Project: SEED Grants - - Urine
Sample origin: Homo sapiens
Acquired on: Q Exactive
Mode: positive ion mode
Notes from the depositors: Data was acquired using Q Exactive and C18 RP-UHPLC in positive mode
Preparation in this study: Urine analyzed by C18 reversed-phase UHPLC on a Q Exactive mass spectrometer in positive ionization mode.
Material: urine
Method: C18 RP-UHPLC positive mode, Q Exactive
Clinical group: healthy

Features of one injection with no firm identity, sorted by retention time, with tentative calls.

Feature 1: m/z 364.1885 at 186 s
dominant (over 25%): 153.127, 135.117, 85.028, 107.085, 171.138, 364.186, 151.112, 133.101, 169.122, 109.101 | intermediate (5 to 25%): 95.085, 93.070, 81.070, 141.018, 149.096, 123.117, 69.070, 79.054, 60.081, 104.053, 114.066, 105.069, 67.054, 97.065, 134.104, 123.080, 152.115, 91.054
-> Low-mass fragments fit 171.138 C10H19O2+, 153.127 C10H17O+, 151.112 C10H15O+, 149.096 C10H13O+, 135.117 C10H15+, 133.101 C10H13+, 123.117 C9H15+, 123.080 C8H11O+, 114.066 C4H8N3O+, 109.101 C8H13+, 107.085 C8H11+, 105.069 C8H9+, 97.065 C6H9O+, 95.085 C7H11+, 93.070 C7H9+, 91.054 C7H7+, 85.028 C4H5O2+, 81.070 C6H9+, 79.054 C6H7+, 69.070 C5H9+, 67.054 C5H7+, 60.081 C3H10N+. Often a marker: 85.028 (the acylcarnitine marker); isomers are possible. Formula: undetermined. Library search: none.

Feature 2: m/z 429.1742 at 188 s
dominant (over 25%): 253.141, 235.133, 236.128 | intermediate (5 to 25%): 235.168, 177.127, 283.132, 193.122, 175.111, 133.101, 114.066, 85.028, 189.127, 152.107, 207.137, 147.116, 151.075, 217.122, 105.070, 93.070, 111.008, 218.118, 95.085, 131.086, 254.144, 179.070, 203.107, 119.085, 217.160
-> Best ion formula, uncertain: C18H30NaO10+. This scan alone may not settle the call.
Fragment ions: 253.141 C12H22NaO4+; 235.168 C15H23O2+; 235.133 C14H19O3+; 217.122 C14H17O2+; 207.137 C13H19O2+; 203.107 C13H15O2+; 193.122 C12H17O2+; 189.127 C13H17O+; 179.070 C10H11O3+; 177.127 C12H17O+; 175.111 C12H15O+; 151.075 C9H11O2+; 147.116 C11H15+; 133.101 C10H13+; 131.086 C10H11+; 119.085 C9H11+; 111.008 C5H3O3+; 105.070 C8H9+; 95.085 C7H11+; 93.070 C7H9+; 85.028 C4H5O2+

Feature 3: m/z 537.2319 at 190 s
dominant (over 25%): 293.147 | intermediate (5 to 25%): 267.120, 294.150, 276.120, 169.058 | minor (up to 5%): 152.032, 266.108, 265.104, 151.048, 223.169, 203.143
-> Likely formula C26H34N4O7 ([M+Na]+, ion C26H34N4NaO7+). Likely class: Carboxylic acids and derivatives. This ion alone may not settle the call.
Fragment ions: 169.058 C5H10N2NaO3+; 152.032 C5H7NNaO3+

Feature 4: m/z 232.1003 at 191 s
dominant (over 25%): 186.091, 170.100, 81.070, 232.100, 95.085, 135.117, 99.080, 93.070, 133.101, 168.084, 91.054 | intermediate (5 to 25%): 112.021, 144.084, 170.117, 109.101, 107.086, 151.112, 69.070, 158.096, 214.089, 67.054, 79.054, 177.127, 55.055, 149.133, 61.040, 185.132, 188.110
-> Precursor loses H2O to 214.089, CH2O2 + H2O to 168.084. Low-mass fragments fit 151.112 C10H15O+, 135.117 C10H15+, 109.101 C8H13+, 107.086 C8H11+, 99.080 C6H11O+, 95.085 C7H11+, 93.070 C7H9+, 81.070 C6H9+, 79.054 C6H7+, 69.070 C5H9+, 67.054 C5H7+, 55.055 C4H7+. Formula: undetermined. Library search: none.

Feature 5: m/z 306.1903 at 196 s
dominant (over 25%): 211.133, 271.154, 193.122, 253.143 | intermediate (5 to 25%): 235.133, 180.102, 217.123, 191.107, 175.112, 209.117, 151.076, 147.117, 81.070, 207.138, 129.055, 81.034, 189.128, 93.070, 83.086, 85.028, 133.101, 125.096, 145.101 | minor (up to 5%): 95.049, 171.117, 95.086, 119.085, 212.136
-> Best ion formula, uncertain: C14H28NO6+.
Fragment ions: 271.154 C14H23O5+ (loss of H2O + NH3); 253.143 C14H21O4+ (loss of 2 H2O + NH3); 235.133 C14H19O3+ (loss of H9NO3); 217.123 C14H17O2+ (loss of H11NO4); 211.133 C12H19O3+ (loss of C2H9NO3); 209.117 C12H17O3+ (loss of C2H11NO3); 207.138 C13H19O2+ (loss of CH9NO4); 193.122 C12H17O2+; 191.107 C12H15O2+; 189.128 C13H17O+; 175.112 C12H15O+; 171.117 C13H15+; 151.076 C9H11O2+; 147.117 C11H15+; 145.101 C11H13+; 133.101 C10H13+; 129.055 C6H9O3+; 125.096 C8H13O+; 119.085 C9H11+; 95.086 C7H11+; 95.049 C6H7O+; 93.070 C7H9+; 85.028 C4H5O2+; 83.086 C6H11+; 81.070 C6H9+; 81.034 C5H5O+

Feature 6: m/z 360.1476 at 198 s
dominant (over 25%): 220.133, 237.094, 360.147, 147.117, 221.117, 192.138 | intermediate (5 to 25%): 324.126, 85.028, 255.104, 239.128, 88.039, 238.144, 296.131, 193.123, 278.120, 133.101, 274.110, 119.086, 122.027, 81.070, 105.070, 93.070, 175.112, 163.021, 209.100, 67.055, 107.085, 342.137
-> Likely formula C16H25NO6S ([M+H]+, ion C16H26NO6S+).
Fragment ions: 360.147 C16H26NO6S+ (precursor); 342.137 C16H24NO5S+ (loss of H2O); 324.126 C16H22NO4S+ (loss of 2 H2O); 296.131 C15H22NO3S+ (loss of CH2O2 + H2O); 278.120 C15H20NO2S+ (loss of CH6O4); 274.110 C12H20NO4S+ (loss of C4H6O2); 255.104 C13H19O3S+; 239.128 C13H19O4+; 238.144 C13H20NO3+; 237.094 C13H17O2S+; 221.117 C13H17O3+; 220.133 C13H18NO2+; 209.100 C12H17OS+; 193.123 C12H17O2+; 192.138 C12H18NO+; 175.112 C12H15O+; 163.021 C9H7OS+; 147.117 C11H15+; 133.101 C10H13+; 122.027 C3H8NO2S+; 119.086 C9H11+; 107.085 C8H11+; 105.070 C8H9+; 93.070 C7H9+; 88.039 C3H6NO2+; 85.028 C4H5O2+; 81.070 C6H9+; 67.055 C5H7+

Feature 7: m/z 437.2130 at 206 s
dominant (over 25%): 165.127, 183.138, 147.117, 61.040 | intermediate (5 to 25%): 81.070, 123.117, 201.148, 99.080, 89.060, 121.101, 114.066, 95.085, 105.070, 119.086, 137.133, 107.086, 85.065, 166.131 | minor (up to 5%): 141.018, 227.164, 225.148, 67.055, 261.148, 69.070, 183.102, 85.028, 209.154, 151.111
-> Best ion formula, uncertain: C18H33N2O10+. This ion alone may not settle the call.
Fragment ions: 227.164 C13H23O3+; 225.148 C13H21O3+; 201.148 C11H21O3+; 183.138 C11H19O2+; 165.127 C11H17O+; 147.117 C11H15+; 141.018 C6H5O4+; 137.133 C10H17+; 123.117 C9H15+; 121.101 C9H13+; 119.086 C9H11+; 107.086 C8H11+; 105.070 C8H9+; 99.080 C6H11O+; 95.085 C7H11+; 89.060 C4H9O2+; 85.065 C5H9O+; 81.070 C6H9+

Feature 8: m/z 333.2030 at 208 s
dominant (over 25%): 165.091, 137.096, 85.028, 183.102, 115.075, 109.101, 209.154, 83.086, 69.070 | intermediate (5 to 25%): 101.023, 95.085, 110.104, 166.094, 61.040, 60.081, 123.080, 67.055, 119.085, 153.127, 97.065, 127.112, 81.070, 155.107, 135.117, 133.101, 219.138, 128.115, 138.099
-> Low-mass fragments fit 155.107 C9H15O2+, 153.127 C10H17O+, 137.096 C9H13O+, 135.117 C10H15+, 133.101 C10H13+, 127.112 C8H15O+, 123.080 C8H11O+, 119.085 C9H11+, 115.075 C6H11O2+, 109.101 C8H13+, 101.023 C4H5O3+, 97.065 C6H9O+, 95.085 C7H11+, 85.028 C4H5O2+, 83.086 C6H11+, 81.070 C6H9+, 69.070 C5H9+, 67.055 C5H7+, 60.081 C3H10N+. Often a marker: 85.028 (the acylcarnitine marker); isomers are possible. Formula: undetermined. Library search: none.

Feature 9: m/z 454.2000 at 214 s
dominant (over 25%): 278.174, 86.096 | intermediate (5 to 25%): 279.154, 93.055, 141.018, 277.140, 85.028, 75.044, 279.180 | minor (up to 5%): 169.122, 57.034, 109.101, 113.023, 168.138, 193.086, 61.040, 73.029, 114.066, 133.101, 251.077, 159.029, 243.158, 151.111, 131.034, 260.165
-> Low-mass fragments fit 93.055 C3H9O3+, 86.096 C5H12N+, 85.028 C4H5O2+, 75.044 C3H7O2+. Often a marker: 86.096 (leucine or isoleucine immonium); isomers are possible. Candidate ion formulas, none certain: C21H32N3O6S+ (score 0.37, explains 97%). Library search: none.

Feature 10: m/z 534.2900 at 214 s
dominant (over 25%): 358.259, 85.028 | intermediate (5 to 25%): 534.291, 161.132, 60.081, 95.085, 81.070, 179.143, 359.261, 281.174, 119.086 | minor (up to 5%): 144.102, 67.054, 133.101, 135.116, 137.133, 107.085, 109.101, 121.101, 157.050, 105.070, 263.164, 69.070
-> Likely formula C25H43NO11 ([M+H]+, ion C25H44NO11+). Likely class: Fatty Acyls.
Fragment ions: 534.291 C25H44NO11+ (precursor); 358.259 C19H36NO5+; 281.174 C16H25O4+; 179.143 C12H19O+; 161.132 C12H17+; 144.102 C7H14NO2+; 133.101 C10H13+; 119.086 C9H11+; 95.085 C7H11+; 85.028 C4H5O2+; 81.070 C6H9+; 67.054 C5H7+; 60.081 C3H10N+

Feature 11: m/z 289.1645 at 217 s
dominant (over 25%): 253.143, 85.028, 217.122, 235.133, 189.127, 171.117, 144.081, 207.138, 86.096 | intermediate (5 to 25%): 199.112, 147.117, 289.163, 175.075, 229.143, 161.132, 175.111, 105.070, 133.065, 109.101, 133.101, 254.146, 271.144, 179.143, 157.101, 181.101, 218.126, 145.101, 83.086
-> Precursor loses 2 H2O to 253.143, 3 H2O to 235.133, C2H4O2 to 229.143. Low-mass fragments fit 144.081 C10H10N+, 109.101 C8H13+, 86.096 C5H12N+, 85.028 C4H5O2+, 83.086 C6H11+. Often a marker: 86.096 (leucine or isoleucine immonium); isomers are possible. Formula: undetermined. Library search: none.

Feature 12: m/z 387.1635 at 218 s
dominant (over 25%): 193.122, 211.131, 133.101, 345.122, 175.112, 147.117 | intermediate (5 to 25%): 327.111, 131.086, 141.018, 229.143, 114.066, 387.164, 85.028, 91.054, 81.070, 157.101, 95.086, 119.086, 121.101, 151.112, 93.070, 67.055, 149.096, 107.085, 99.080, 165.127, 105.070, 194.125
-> Precursor loses C6H8O6 to 211.131. Low-mass fragments fit 165.127 C11H17O+, 157.101 C12H13+, 151.112 C10H15O+, 149.096 C10H13O+, 147.117 C11H15+, 133.101 C10H13+, 131.086 C10H11+, 121.101 C9H13+, 119.086 C9H11+, 114.066 C4H8N3O+, 107.085 C8H11+, 105.070 C8H9+, 99.080 C6H11O+, 95.086 C7H11+, 93.070 C7H9+, 91.054 C7H7+, 85.028 C4H5O2+, 81.070 C6H9+, 67.055 C5H7+. Candidate ion formulas, none certain: C12H28N4O8P+ (score 0.16, explains 89%). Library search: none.

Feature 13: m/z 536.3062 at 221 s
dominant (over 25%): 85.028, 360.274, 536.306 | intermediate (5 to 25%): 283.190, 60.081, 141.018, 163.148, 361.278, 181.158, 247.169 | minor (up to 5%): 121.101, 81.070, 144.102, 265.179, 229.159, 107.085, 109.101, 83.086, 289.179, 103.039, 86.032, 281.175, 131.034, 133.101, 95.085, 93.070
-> Likely formula C25H45NO11 ([M+H]+, ion C25H46NO11+). Likely class: Fatty Acyls.
Fragment ions: 536.306 C25H46NO11+ (precursor); 360.274 C19H38NO5+; 283.190 C16H27O4+; 247.169 C16H23O2+; 181.158 C12H21O+; 163.148 C12H19+; 141.018 C6H5O4+; 121.101 C9H13+; 85.028 C4H5O2+; 81.070 C6H9+; 60.081 C3H10N+

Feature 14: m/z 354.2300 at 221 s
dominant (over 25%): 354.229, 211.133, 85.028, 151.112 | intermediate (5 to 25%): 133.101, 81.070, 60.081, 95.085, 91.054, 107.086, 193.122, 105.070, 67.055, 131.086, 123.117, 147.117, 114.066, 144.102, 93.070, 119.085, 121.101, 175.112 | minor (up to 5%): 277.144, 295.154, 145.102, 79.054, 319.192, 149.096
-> Low-mass fragments fit 151.112 C10H15O+, 149.096 C10H13O+, 147.117 C11H15+, 145.102 C11H13+, 144.102 C7H14NO2+, 133.101 C10H13+, 131.086 C10H11+, 123.117 C9H15+, 121.101 C9H13+, 119.085 C9H11+, 114.066 C4H8N3O+, 107.086 C8H11+, 105.070 C8H9+, 95.085 C7H11+, 93.070 C7H9+, 91.054 C7H7+, 85.028 C4H5O2+, 81.070 C6H9+, 79.054 C6H7+, 67.055 C5H7+, 60.081 C3H10N+. Often a marker: 91.054 (benzyl or tropylium), 85.028 (the acylcarnitine marker); isomers are possible. Formula: undetermined. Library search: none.

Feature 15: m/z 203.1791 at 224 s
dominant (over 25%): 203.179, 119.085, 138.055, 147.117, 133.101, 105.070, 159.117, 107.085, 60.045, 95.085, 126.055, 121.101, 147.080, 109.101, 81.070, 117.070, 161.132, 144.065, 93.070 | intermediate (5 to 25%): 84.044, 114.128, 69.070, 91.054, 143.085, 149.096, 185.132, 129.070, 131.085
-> Precursor loses C3H6 to 161.132, C4H8 to 147.117. Low-mass fragments fit 161.132 C12H17+, 159.117 C12H15+, 147.117 C11H15+, 133.101 C10H13+, 131.085 C10H11+, 121.101 C9H13+, 119.085 C9H11+, 117.070 C9H9+, 109.101 C8H13+, 107.085 C8H11+, 105.070 C8H9+, 95.085 C7H11+, 93.070 C7H9+, 91.054 C7H7+, 81.070 C6H9+, 69.070 C5H9+. Often a marker: 91.054 (benzyl or tropylium); isomers are possible. Formula: undetermined. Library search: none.

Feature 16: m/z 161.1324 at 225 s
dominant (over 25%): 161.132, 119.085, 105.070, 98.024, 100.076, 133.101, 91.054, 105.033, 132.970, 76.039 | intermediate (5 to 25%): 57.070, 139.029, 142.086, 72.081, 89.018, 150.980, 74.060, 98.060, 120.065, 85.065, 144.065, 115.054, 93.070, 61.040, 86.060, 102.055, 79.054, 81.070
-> Best ion formula, uncertain: C12H17+. Possibly formed in the source.

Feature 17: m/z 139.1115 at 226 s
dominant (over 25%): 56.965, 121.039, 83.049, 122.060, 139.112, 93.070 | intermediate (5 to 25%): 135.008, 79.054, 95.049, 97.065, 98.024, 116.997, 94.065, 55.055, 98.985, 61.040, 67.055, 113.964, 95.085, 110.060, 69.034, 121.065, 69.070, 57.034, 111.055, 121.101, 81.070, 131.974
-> The ion is C9H15O+. This scan alone may not settle the call. Much of the strong signal is not assigned to this ion.

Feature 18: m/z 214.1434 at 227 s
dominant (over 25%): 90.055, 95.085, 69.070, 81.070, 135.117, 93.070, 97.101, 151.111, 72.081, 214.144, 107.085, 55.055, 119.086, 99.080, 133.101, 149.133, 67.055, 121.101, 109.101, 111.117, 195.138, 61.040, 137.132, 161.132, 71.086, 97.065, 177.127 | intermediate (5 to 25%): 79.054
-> Likely formula C11H19NO3 ([M+H]+, ion C11H20NO3+). Likely class: Carboxylic acids and derivatives.
Fragment ions: 214.144 C11H20NO3+ (precursor); 151.111 C10H15O+ (loss of CH5NO2); 137.132 C10H17+ (loss of CH3NO3); 135.117 C10H15+ (loss of CH5NO3); 133.101 C10H13+ (loss of CH7NO3); 121.101 C9H13+ (loss of C2H7NO3); 119.086 C9H11+ (loss of C2H9NO3); 111.117 C8H15+; 109.101 C8H13+; 107.085 C8H11+; 99.080 C6H11O+; 97.101 C7H13+; 97.065 C6H9O+; 95.085 C7H11+; 93.070 C7H9+; 90.055 C3H8NO2+; 81.070 C6H9+; 79.054 C6H7+; 72.081 C4H10N+; 71.086 C5H11+; 69.070 C5H9+; 67.055 C5H7+; 55.055 C4H7+

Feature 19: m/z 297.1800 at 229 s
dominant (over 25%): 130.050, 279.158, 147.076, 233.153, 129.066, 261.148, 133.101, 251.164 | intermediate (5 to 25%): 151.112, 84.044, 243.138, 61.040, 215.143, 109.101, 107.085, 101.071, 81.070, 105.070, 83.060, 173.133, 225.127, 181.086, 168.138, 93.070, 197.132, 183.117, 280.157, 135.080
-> Likely formula C15H24N2O4 ([M+H]+, ion C15H25N2O4+). Likely class: Carboxylic acids and derivatives.
Fragment ions: 183.117 C14H15+; 181.086 C10H13O3+; 173.133 C13H17+; 168.138 C10H18NO+; 151.112 C10H15O+; 147.076 C5H11N2O3+; 135.080 C9H11O+; 133.101 C10H13+; 130.050 C5H8NO3+; 129.066 C5H9N2O2+; 109.101 C8H13+; 107.085 C8H11+; 105.070 C8H9+; 101.071 C4H9N2O+; 93.070 C7H9+; 84.044 C4H6NO+; 83.060 C4H7N2+; 81.070 C6H9+
